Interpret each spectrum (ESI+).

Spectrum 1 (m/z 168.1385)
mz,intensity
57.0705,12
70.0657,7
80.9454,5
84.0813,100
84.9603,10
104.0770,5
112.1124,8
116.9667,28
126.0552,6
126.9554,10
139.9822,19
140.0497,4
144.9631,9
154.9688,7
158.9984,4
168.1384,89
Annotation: Likely formula C10H17NO ([M+H]+, ion C10H18NO+). Confidence 0.71. Eluted at 7.5 min.
Chance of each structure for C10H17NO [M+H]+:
N-pent-4-ynylpentanamide, C#CCCCNC(=O)CCCC 21%
3-methyl-N-pent-4-ynylbutanamide, C#CCCCNC(=O)CC(C)C 9%
other 70%
Peaks:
57.0705: C4H9+
70.0657: C4H8N+ (loss of C6H10O)
84.0813: C5H10N+ (loss of C5H8O)
112.1124: C7H14N+ (loss of C3H4O)
168.1384: C10H18NO+ precursor

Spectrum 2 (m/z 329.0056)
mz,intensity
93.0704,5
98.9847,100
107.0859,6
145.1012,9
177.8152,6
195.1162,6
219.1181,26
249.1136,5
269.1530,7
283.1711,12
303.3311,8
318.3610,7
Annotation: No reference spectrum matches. Formula candidates: C12H10O9P+, score 0.23. Small ions: 107.0859 C8H11+, 93.0704 C7H9+. Eluted at 8.9 min.

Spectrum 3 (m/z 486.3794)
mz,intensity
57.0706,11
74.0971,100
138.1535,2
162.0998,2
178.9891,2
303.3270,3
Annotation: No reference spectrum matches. Formula candidates: C27H52NO6+, score 0.46. Small ions: 74.0971 C4H12N+. Eluted at 9.9 min.

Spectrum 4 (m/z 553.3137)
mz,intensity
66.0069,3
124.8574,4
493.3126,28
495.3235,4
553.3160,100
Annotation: Ion formula C28H50KO8+; adduct and structure open. Another ion of the same compound would help confirm this. Eluted at 10.0 min.

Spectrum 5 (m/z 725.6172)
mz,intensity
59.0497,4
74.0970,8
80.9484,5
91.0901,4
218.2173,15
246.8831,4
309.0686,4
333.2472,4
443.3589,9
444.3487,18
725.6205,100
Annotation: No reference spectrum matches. Formula: undetermined. Small ions: 74.0970 C4H12N+, 59.0497 C3H7O+. Eluted at 11.6 min.

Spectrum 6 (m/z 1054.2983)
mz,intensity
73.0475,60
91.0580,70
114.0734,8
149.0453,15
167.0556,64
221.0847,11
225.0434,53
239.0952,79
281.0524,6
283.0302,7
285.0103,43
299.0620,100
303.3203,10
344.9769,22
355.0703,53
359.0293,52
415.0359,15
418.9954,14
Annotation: Likely siloxane background ion. Confidence 0.95. Eluted at 13.4 min.

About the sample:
Source given for the study: environmental samples
Instrument: Q Exactive HF
Preparation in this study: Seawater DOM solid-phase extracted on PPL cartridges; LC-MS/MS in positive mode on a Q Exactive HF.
Run details: extract: PPL solid-phase extraction; material: seawater dissolved organic matter; method: LC-MS/MS positive mode, Q Exactive HF; setting: incubation experiment E2
Dataset: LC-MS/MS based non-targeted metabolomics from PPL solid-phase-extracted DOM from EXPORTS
Tags: DOM, LC-MS/MS
MassIVE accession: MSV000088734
